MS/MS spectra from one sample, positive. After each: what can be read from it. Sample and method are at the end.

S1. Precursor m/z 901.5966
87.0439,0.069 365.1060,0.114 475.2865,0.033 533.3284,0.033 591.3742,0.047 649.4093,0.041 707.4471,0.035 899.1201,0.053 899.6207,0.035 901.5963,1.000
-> Fragments with one fitting formula: 87.0439 C4H7O2+. Retention time: 667 s.

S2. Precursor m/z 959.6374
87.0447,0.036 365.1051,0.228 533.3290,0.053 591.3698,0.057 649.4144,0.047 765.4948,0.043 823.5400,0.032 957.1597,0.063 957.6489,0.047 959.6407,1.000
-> Fragments with one fitting formula: 87.0447 C4H7O2+. Retention time: 688 s.

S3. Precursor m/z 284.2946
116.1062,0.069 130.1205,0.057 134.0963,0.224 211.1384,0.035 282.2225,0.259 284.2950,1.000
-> Ion formula probably C18H38NO+. Retention time: 530 s.

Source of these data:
Source given for the study: food metagenome
Acquired on: maXis
Preparation in this study: Standard global foodomics ethanol extraction; C18 reversed-phase UHPLC; Bruker maXis Impact QTOF, positive polarity LC-MS/MS.
Sample: material: yogurt drink; method: C18 RP-UHPLC, positive mode, Bruker maXis Impact; extract: ethanol extraction; beverage category: milk
Title: GFOP beverage
Keywords: food, beverage
